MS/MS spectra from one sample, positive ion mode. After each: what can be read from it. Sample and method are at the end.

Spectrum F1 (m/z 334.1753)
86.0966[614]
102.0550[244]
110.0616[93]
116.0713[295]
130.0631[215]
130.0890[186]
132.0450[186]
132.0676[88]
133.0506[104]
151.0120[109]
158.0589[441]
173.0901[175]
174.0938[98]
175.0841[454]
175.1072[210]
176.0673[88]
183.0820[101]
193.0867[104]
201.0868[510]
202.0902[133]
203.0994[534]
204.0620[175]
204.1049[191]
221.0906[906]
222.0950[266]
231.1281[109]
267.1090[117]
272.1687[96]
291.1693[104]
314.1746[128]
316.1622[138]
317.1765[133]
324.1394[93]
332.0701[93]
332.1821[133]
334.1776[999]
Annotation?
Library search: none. Formula: undetermined. Losses from the precursor: HNCO to 291.1693. Fragments with one fitting formula: 102.0550 C4H8NO2+, 86.0966 C5H12N+. Possible markers: 86.0966 (leucine or isoleucine immonium). Elutes at 112 s.

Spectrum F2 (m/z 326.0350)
136.0749[54] C8H10NO+ (C3H2N4O2S2 lost)
147.0479[39]
161.0002[65] C4H5N2O3S+ (C7H7N3S lost)
162.0152[38] C4H8N3S2+ (C7H4N2O3 lost)
166.0853[80] C9H12NO2+ (C2N4OS2 lost)
167.0331[36]
188.0130[42]
206.9776[41]
213.1315[48]
232.0257[50] C9H6N5OS+ (C2H6O2S lost)
233.0341[247]
234.9742[69]
235.0218[43]
237.9849[40] C7H4N5OS2+ (C4H8O2 lost)
246.0395[140]
251.9978[95] C8H6N5OS2+ (C3H6O2 lost)
260.0231[111] C10H6N5O2S+ (CH6OS lost)
261.0266[239]
262.0286[57]
263.0110[43]
263.9998[94] C9H6N5OS2+ (C2H6O2 lost)
272.8039[37]
277.9664[38]
279.0213[78]
279.9893[158]
280.0211[47]
281.0002[55]
281.9805[49]
283.3524[40]
295.0173[169]
308.0258[149] C11H10N5O2S2+ (H2O lost)
309.0367[49]
318.1596[39]
324.1196[87]
324.1613[49]
326.0337[999] C11H12N5O3S2+ (precursor)
Best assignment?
Tentatively Urothion, CSc1c(C(O)CO)sc2nc3nc(N)[nH]c(=O)c3nc12 (C11H11N5O3S2, [M+H]+). This scan alone may not settle the call. Elutes at 114 s.
Possible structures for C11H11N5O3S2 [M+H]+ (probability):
Urothion, CSc1c(C(O)CO)sc2nc3nc(N)[nH]c(=O)c3nc12, p=0.57
none of these, p=0.43

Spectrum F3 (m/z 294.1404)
84.0451[258] C4H6NO+
86.0966[376] C5H12N+
114.1015[147] C5H12N3+ (C7H9NaO4 lost)
120.0808[924] C8H10N+ (C4H11N2NaO4 lost)
121.0620[165] C6H10NaO+ (C6H11N3O3 lost)
129.1031[168]
130.0491[111] C5H8NO3+ (C7H13N2NaO lost)
130.1055[100]
136.0751[623] C8H10NO+ (C4H11N2NaO3 lost)
149.0074[125]
150.0758[197] C5H12NO4+ (C7H9N2Na lost)
163.0584[118]
166.0538[100]
166.0838[999] C7H13NNaO2+ (C5H8N2O2 lost)
171.1082[125] C6H16N2NaO2+ (C6H5NO2 lost)
177.9842[111]
185.0553[118]
191.1052[107]
200.0696[118]
202.1139[118] C6H17N3NaO3+ (C6H4O lost)
221.0748[229]
223.1113[229]
227.0250[118]
232.1344[172]
242.1013[104]
248.1334[150]
249.1646[247]
260.1192[132]
270.0392[115]
275.1459[179]
278.1016[158]
287.1557[115]
288.7218[125]
292.1256[104]
292.2019[107]
294.1379[218] C12H21N3NaO4+ (precursor)
Which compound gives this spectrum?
Best ion formula, uncertain: C12H21N3NaO4+. Another ion of the same compound would help confirm this. Elutes at 118 s.

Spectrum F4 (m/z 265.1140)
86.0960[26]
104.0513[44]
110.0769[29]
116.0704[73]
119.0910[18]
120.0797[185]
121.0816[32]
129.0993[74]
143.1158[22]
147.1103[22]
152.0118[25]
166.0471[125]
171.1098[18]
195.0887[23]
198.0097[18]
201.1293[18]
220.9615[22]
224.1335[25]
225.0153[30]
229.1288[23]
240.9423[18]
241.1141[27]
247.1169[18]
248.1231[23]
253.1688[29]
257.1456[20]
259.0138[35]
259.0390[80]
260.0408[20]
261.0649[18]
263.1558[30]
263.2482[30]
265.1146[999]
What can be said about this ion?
Best ion formula, uncertain: C11H18N2NaO4+. Another ion of the same compound would help confirm this. Elutes at 122 s.

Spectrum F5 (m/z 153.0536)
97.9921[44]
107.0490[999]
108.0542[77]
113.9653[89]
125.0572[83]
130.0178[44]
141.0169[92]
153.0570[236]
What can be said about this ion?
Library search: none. Formula candidates: C8H9O3+ (score 0.87, explains 39%). Top candidate: [M+H]+ of C8H8O3. Losses from the precursor: CH2O2 to 107.0490. Elutes at 123 s.

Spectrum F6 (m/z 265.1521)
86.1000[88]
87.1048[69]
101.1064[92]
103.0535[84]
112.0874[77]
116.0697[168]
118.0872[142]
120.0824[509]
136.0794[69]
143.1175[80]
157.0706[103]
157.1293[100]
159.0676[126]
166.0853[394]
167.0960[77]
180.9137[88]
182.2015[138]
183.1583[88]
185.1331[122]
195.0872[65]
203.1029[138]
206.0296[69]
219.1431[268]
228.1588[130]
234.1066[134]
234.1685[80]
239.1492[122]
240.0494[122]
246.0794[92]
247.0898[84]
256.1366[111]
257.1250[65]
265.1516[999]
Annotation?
Ion formula C14H21N2O3+; adduct and structure open. This scan alone may not settle the call. Elutes at 127 s.

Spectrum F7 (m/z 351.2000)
86.0978[78]
116.0758[74]
122.0654[61]
123.0547[598] C6H7N2O+
124.0576[61]
129.1006[154] C6H13N2O+
132.0979[68]
136.0743[65] C8H10NO+
155.0835[129] C12H11+ (C5H16N4O4 lost)
163.0362[68]
168.0970[76] C4H14N3O4+ (C13H13N lost)
173.0104[66]
173.1253[250]
181.0473[63]
185.0779[94]
189.0696[66] C15H9+ (C2H18N4O4 lost)
202.1450[63]
205.0966[72] C11H13N2O2+ (C6H14N2O2 lost)
207.1119[80] C11H15N2O2+ (C6H12N2O2 lost)
211.1093[84] C15H15O+ (C2H12N4O3 lost)
212.0073[66]
221.1045[104] C15H13N2+ (C2H14N2O4 lost)
223.9810[72]
229.1521[424] C11H21N2O3+ (C6H6N2O lost)
230.1595[88]
243.1702[63] C12H23N2O3+ (C5H4N2O lost)
246.1207[63] C13H16N3O2+ (C4H11NO2 lost)
257.1620[66] C16H21N2O+ (CH6N2O3 lost)
273.1819[63]
298.1762[65] C14H24N3O4+ (C3H3N lost)
315.6670[63]
335.1949[70]
336.0794[65]
349.1810[299]
349.2686[66]
351.1988[999] C17H27N4O4+ (precursor)
What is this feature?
Best ion formula, uncertain: C17H27N4O4+. This scan alone may not settle the call. Elutes at 127 s.

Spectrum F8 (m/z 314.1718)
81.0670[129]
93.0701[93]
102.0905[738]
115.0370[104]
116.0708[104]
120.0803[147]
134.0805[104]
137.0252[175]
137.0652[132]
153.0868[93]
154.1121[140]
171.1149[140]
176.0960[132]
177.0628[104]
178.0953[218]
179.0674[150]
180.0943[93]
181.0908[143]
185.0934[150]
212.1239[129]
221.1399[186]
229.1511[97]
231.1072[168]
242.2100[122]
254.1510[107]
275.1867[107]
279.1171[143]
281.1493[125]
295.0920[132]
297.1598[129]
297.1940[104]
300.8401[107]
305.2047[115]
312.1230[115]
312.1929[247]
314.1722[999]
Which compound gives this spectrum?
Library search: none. Formula: undetermined. Losses from the precursor: C2H4O2 to 254.1510. Fragments with one fitting formula: 134.0805 C5H12NO3+, 120.0803 C8H10N+, 116.0708 C5H10NO2+, 93.0701 C7H9+. Possible markers: 120.0803 (phenylalanine immonium). Elutes at 129 s.

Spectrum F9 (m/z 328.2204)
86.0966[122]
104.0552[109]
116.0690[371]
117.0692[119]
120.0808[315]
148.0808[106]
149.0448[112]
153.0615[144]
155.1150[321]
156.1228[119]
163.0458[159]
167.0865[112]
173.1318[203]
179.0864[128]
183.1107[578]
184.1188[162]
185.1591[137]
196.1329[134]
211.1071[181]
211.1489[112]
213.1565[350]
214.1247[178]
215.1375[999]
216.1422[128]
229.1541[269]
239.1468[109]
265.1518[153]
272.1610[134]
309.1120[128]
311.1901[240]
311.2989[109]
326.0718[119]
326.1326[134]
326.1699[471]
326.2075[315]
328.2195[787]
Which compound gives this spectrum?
Ion formula C16H30N3O4+; adduct and structure open. This scan alone may not settle the call. Elutes at 129 s.

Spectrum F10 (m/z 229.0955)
77.0375[28]
109.0920[19]
112.0521[38]
112.0873[33]
113.0568[31]
115.0531[54] C9H7+ (C4H6N2O2 lost)
118.0794[29]
121.0842[31]
146.0620[42]
159.0917[20]
167.0696[19]
168.0698[24]
171.0837[36]
181.1286[25]
183.0519[50]
183.0910[877] C12H11N2+ (CH2O2 lost)
184.0975[49]
185.9363[18]
186.9510[19]
187.0720[32]
188.0678[34]
189.0500[25]
197.1006[33]
210.0446[35]
210.1573[24]
211.0982[27]
213.1593[31]
215.1838[25]
216.1382[26]
225.0586[26]
229.0949[999] C13H13N2O2+ (precursor)
Annotation?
Tentatively CC1=NC(C(=O)O)Cc2c1[nH]c1ccccc21 (C13H12N2O2, [M+H]+). This scan alone may not settle the call. Elutes at 132 s.
Possible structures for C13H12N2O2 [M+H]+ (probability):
CC1=NC(C(=O)O)Cc2c1[nH]c1ccccc21, p=0.56
none of these, p=0.44

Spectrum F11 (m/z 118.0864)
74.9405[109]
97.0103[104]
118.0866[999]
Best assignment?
Best ion formula, uncertain: C5H12NO2+. This scan alone may not settle the call. Elutes at 135 s.

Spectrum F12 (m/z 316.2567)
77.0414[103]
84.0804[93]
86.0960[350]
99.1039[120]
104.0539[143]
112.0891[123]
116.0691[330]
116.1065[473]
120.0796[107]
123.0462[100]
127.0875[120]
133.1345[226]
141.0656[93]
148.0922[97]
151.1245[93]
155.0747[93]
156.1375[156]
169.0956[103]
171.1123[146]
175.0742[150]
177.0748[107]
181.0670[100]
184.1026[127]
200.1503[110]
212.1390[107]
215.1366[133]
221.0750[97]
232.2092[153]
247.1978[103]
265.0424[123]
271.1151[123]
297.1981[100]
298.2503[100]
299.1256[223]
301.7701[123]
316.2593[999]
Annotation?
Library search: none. Formula: undetermined. Fragments with one fitting formula: 116.0691 C5H10NO2+, 86.0960 C5H12N+, 84.0804 C5H10N+. Possible markers: 86.0960 (leucine or isoleucine immonium), 84.0804 (lysine or pipecolate immonium). Elutes at 141 s.

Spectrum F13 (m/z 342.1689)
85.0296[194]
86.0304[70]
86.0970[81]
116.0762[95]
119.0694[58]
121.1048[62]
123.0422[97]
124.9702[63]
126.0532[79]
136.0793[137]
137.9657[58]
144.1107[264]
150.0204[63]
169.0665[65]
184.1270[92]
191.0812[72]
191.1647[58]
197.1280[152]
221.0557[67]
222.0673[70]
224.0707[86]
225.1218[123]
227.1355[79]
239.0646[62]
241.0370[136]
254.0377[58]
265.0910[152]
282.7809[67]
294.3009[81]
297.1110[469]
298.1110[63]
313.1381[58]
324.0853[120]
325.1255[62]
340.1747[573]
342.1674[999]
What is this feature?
Best ion formula, uncertain: C20H24NO4+. Elutes at 142 s.

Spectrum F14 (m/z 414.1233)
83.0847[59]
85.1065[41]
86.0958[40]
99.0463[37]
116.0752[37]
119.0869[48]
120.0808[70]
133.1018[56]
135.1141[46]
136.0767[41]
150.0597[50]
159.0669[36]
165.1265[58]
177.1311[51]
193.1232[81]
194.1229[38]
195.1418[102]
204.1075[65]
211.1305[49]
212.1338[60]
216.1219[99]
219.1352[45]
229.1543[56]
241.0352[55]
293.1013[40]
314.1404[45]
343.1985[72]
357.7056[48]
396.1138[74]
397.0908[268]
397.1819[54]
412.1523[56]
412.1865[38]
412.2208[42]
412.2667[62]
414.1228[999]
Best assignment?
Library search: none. Formula: undetermined. Losses from the precursor: H2O to 396.1138. Fragments with one fitting formula: 120.0808 C8H10N+, 86.0958 C5H12N+, 83.0847 C6H11+. Possible markers: 120.0808 (phenylalanine immonium). Elutes at 143 s.

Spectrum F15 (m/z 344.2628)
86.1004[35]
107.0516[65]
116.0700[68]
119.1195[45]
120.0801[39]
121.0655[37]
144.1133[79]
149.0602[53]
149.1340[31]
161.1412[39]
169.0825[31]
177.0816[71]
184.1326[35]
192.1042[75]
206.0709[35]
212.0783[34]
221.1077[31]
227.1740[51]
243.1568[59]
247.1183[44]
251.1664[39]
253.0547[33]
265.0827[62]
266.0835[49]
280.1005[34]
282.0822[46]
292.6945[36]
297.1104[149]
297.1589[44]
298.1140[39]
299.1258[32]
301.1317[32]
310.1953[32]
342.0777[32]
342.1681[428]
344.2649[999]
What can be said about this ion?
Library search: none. Formula: undetermined. Fragments with one fitting formula: 120.0801 C8H10N+, 116.0700 C5H10NO2+. Elutes at 143 s.

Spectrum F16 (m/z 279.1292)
84.0798[40] C5H10N+ (C7H10NNaO4 lost)
86.0966[404] C5H12N+ (C7H8NNaO4 lost)
95.0856[78] C7H11+ (C5H9N2NaO4 lost)
116.0694[56] C5H10NO2+ (C7H10NNaO2 lost)
132.0061[67]
151.9904[47]
154.0843[54] C8H12NO2+ (C4H8NNaO2 lost)
155.0674[56] C6H12NaO3+ (C6H8N2O lost)
157.0983[69]
163.1060[40] C6H15N2O3+ (C6H5NaO lost)
166.0482[241] C8H8NO3+ (C4H12NNaO lost)
167.1073[42]
170.9606[51]
173.1271[42] C8H17N2O2+ (C4H3NaO2 lost)
181.1301[51] C8H18N2NaO+ (C4H2O3 lost)
191.0181[42]
207.1356[62] C11H20NaO2+ (CN2O2 lost)
217.1511[56]
225.0447[49]
233.0764[38] C11H14NaO4+ (CH6N2 lost)
237.1628[85]
244.1673[54]
247.1247[60]
255.1184[49]
265.1258[74]
266.1367[74]
267.1224[56]
275.1183[69]
277.1126[45]
279.1310[999] C12H20N2NaO4+ (precursor)
Which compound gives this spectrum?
C12H20N2NaO4+; most likely C12H20N2O4 as [M+Na]+. No structure assigned. Likely class: Carboxylic acids and derivatives. Another ion of the same compound would help confirm this. Elutes at 146 s.

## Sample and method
Organism or sample type: Mus musculus
Acquired on: maXis
Preparation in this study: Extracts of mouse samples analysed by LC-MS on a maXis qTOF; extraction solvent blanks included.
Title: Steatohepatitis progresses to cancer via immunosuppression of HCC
Tags: HCC, NAFLD, NASH
Repository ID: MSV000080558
